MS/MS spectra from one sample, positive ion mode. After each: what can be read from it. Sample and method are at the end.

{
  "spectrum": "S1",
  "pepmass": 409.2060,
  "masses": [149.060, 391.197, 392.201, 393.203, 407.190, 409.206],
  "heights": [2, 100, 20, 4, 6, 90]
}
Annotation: Neutral losses: H2O to 391.197. Formula candidates: C23H29N4OS+ 0.17. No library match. RT 2.7 min.

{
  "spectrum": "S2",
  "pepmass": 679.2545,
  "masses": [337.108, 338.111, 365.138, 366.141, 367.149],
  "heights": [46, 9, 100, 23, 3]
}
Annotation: Formula candidates: C40H39O10+ 0.17; C33H43O15+ 0.14. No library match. RT 2.7 min.

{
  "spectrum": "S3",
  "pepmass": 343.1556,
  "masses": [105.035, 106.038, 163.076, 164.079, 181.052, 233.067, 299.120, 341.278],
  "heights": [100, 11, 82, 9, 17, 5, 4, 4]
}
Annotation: [M+H]+ of C20H22O5; best candidate, uncertain: Di(propylene glycol) dibenzoate, CC(COCC(C)OC(=O)c1ccccc1)OC(=O)c1ccccc1. Class: Benzene and substituted derivatives. RT 2.8 min.
Ranked candidates for C20H22O5 [M+H]+: Di(propylene glycol) dibenzoate, CC(COCC(C)OC(=O)c1ccccc1)OC(=O)c1ccccc1, p=0.60 | 2-(2-benzoyloxypropoxy)propyl benzoate, CC(COC(=O)c1ccccc1)OCC(C)OC(=O)c1ccccc1, p=0.11 | 3-(3-benzoyloxypropoxy)propyl benzoate, O=C(OCCCOCCCOC(=O)c1ccccc1)c1ccccc1, p=0.10 | 2-(1-benzoyloxypropan-2-yloxy)propyl benzoate, CC(COC(=O)c1ccccc1)OC(C)COC(=O)c1ccccc1, p=0.09 | none of these, p=0.10
Peaks: m/z 163.076 C10H11O2+ | m/z 105.035 C7H5O+

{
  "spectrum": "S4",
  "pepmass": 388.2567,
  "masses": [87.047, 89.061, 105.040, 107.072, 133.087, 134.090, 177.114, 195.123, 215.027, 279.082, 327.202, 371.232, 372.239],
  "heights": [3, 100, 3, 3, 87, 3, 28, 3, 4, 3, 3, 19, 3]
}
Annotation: Likely Octaethylene glycol, OCCOCCOCCOCCOCCOCCOCCOCCO (C16H34O9, [M+NH4]+). RT 2.8 min.
Ranked candidates for C16H34O9 [M+NH4]+: Octaethylene glycol, OCCOCCOCCOCCOCCOCCOCCOCCO, p=0.90 | none of these, p=0.10
Peaks: m/z 371.232 C16H35O9+ loss of NH3 | m/z 177.114 C8H17O4+ | m/z 133.087 C6H13O3+ | m/z 89.061 C4H9O2+

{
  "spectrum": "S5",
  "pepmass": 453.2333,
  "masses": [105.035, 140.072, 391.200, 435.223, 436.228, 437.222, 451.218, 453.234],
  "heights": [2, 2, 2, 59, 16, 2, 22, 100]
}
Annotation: Likely formula C19H34N4O7 ([M+Na]+, ion C19H34N4NaO7+). This ion alone may not settle the call. RT 2.9 min.
Peaks: m/z 453.234 C19H34N4NaO7+ precursor | m/z 435.223 C19H32N4NaO6+ loss of H2O

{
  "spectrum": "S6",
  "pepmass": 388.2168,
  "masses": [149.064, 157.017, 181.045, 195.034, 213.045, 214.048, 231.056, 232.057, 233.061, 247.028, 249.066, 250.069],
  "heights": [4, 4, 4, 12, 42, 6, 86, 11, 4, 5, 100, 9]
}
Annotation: Likely metal adduct ion. RT 2.9 min.

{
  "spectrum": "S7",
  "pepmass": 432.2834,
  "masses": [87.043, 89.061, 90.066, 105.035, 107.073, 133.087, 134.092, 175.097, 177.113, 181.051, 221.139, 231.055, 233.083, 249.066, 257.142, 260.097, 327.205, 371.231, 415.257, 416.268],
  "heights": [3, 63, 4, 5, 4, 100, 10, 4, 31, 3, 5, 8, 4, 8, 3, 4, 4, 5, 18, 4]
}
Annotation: Likely Nonaethylene glycol, OCCOCCOCCOCCOCCOCCOCCOCCOCCO (C18H38O10, [M+NH4]+). Class: Organooxygen compounds. RT 3.0 min.
Ranked candidates for C18H38O10 [M+NH4]+: Nonaethylene glycol, OCCOCCOCCOCCOCCOCCOCCOCCOCCO, p=0.86 | none of these, p=0.14
Peaks: m/z 415.257 C18H39O10+ loss of NH3 | m/z 371.231 C16H35O9+ loss of C2H7NO | m/z 221.139 C10H21O5+ | m/z 177.113 C8H17O4+ | m/z 133.087 C6H13O3+ | m/z 105.035 C7H5O+ | m/z 89.061 C4H9O2+

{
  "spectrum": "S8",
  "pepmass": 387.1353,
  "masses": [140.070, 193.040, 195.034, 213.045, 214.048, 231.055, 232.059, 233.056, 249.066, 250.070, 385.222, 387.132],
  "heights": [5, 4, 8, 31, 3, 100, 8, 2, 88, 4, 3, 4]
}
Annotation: Formula candidates: C20H20FN2O5+ 0.09. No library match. RT 3.0 min.

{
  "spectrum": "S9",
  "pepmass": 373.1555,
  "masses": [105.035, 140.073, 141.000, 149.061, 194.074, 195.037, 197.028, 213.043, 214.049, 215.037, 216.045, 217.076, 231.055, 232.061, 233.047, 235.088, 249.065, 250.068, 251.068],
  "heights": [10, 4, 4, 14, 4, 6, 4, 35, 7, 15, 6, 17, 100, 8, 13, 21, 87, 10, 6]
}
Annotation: Likely metal adduct ion. RT 3.1 min.

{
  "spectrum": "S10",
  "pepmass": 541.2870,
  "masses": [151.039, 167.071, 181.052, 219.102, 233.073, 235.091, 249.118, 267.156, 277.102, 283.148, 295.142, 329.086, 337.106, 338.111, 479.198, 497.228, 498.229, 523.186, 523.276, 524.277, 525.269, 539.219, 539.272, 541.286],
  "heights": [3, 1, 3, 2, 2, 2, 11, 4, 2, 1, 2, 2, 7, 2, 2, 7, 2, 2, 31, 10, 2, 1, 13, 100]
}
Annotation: Neutral losses: H2O to 523.276. Formula candidates: C25H41N4O9+ 0.23. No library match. RT 3.1 min.

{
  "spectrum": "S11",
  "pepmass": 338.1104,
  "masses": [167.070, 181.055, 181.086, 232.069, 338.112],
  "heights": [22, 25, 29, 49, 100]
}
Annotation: [M+Na]+ of C18H18O5; best candidate, uncertain: Diethylene glycol dibenzoate, O=C(OCCOCCOC(=O)c1ccccc1)c1ccccc1. What was isolated is the M+1 isotope of that ion. RT 3.2 min.

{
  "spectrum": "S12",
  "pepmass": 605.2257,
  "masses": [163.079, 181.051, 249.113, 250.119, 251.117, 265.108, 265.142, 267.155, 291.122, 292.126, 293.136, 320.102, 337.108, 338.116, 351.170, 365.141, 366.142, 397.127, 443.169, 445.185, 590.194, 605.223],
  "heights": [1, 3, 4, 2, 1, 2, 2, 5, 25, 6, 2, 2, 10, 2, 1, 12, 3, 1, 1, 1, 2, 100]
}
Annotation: Best ion formula, uncertain: C28H38NaO13+. RT 3.2 min.
Ranked candidates for C28H38O13 [M+Na]+: Lyoniresinol 9'-glucoside, COc1cc(C2c3c(cc(OC)c(O)c3OC)CC(CO)C2COC2OC(CO)C(O)C(O)C2O)cc(OC)c1O, p=0.21 | none of these, p=0.79
Peaks: m/z 605.223 C28H38NaO13+ precursor | m/z 443.169 C22H28NaO8+ | m/z 397.127 C20H22NaO7+ | m/z 351.170 C15H27O9+ | m/z 267.155 C13H24NaO4+ | m/z 181.051 C9H9O4+

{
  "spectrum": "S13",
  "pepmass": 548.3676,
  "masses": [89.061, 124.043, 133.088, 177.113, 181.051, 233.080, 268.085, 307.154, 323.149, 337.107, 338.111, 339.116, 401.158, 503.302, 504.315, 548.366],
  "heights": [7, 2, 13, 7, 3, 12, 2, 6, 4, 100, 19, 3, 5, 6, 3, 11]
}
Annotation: Best ion formula, uncertain: C24H54NO12+. This scan alone may not settle the call. Some main peaks are unassigned, so the spectrum may be mixed. RT 3.2 min.

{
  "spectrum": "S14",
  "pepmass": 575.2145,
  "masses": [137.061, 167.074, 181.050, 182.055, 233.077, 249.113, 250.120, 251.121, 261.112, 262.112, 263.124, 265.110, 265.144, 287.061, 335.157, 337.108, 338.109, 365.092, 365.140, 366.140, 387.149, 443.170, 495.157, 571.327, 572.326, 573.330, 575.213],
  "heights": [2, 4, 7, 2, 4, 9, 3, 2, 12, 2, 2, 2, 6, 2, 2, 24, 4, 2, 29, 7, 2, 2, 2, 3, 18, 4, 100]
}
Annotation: Likely Lyoniside, COc1cc(C2c3c(cc(OC)c(O)c3OC)CC(CO)C2COC2OCC(O)C(O)C2O)cc(OC)c1O or a close isomer (C27H36O12, [M+Na]+). This scan alone may not settle the call. RT 3.3 min.
Ranked candidates for C27H36O12 [M+Na]+: Lyoniside, COc1cc(C2c3c(cc(OC)c(O)c3OC)CC(CO)C2COC2OCC(O)C(O)C2O)cc(OC)c1O, p=0.21 | COc1cc(C2c3c(cc(OC)c(OC4OCC(O)C(O)C4O)c3OC)CC(CO)C2CO)cc(OC)c1O, p=0.04 | none of these, p=0.75
Peaks: m/z 575.213 C27H36NaO12+ precursor | m/z 387.149 C14H27O12+ | m/z 287.061 C8H15O11+ | m/z 265.110 C14H17O5+ | m/z 263.124 C13H20NaO4+ | m/z 249.113 C14H17O4+ | m/z 233.077 C11H14NaO4+ | m/z 181.050 C9H9O4+ | m/z 137.061 C8H9O2+

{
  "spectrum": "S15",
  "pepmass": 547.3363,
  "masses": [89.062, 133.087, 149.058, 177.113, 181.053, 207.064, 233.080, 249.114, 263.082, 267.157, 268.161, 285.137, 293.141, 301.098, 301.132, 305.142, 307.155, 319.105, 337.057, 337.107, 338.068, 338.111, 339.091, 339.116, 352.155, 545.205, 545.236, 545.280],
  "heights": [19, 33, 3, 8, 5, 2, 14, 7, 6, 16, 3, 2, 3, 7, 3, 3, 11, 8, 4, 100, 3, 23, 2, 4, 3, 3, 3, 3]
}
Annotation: Ion formula C24H51O13+; adduct and structure open. Some main peaks are unassigned, so the spectrum may be mixed. RT 3.3 min.

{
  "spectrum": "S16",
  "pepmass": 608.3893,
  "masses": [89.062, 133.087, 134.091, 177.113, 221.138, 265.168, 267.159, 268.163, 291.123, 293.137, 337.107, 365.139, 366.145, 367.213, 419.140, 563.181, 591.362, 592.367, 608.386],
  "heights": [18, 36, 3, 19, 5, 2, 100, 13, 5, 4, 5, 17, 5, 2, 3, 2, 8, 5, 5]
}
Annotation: [M+NH4]+ of C26H54O14; best candidate, uncertain: HO-PEG13-OH, OCCOCCOCCOCCOCCOCCOCCOCCOCCOCCOCCOCCOCCO. RT 3.4 min.
Ranked candidates for C26H54O14 [M+NH4]+: HO-PEG13-OH, OCCOCCOCCOCCOCCOCCOCCOCCOCCOCCOCCOCCOCCO, p=0.68 | none of these, p=0.32
Peaks: m/z 608.386 C26H58NO14+ precursor | m/z 591.362 C26H55O14+ loss of NH3 | m/z 291.123 C16H19O5+ | m/z 267.159 C15H23O4+ | m/z 221.138 C10H21O5+ | m/z 177.113 C8H17O4+ | m/z 133.087 C6H13O3+ | m/z 89.062 C4H9O2+

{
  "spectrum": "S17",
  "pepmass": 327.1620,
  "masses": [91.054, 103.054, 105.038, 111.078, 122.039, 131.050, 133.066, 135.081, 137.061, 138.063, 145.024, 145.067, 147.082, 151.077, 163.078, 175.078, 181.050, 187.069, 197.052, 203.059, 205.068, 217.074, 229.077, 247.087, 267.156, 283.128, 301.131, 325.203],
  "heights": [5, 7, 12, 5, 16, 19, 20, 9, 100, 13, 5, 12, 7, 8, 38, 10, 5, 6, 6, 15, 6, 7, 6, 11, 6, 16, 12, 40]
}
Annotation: Ion formula C20H23O4+; adduct and structure open. This scan alone may not settle the call. Some main peaks are unassigned, so the spectrum may be mixed. RT 3.4 min.

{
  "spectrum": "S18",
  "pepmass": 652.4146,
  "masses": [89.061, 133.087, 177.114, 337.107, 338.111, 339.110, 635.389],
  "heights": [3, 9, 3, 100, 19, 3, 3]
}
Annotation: Best ion formula, uncertain: C28H62NO15+. RT 3.5 min.

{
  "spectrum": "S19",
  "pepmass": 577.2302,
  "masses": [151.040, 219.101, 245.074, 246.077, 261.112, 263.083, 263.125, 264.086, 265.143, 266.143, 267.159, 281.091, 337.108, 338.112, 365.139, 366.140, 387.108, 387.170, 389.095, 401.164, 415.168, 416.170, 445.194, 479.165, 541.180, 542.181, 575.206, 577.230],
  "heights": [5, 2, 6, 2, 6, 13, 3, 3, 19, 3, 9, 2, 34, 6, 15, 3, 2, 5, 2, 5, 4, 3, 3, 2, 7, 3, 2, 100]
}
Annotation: [M+Na]+ of C27H38O12; a weak lead is Ssioriside, COc1cc(CC(CO)C(COC2OCC(O)C(O)C2O)Cc2cc(OC)c(O)c(OC)c2)cc(OC)c1O or something close to it. This ion alone may not settle the call. RT 3.5 min.
Peaks: m/z 577.230 C27H38NaO12+ precursor | m/z 387.170 C18H27O9+ | m/z 387.108 C18H20NaO8+ | m/z 263.125 C13H20NaO4+ | m/z 151.040 C8H7O3+

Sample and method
Species: Homo sapiens
Mass spectrometer: maXis
Preparation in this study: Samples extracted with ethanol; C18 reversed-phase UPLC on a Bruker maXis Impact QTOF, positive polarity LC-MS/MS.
Clinical group: healthy late preterm infant
Method: C18 RP-UPLC maXis Impact positive mode
Material: skin swab
Accession: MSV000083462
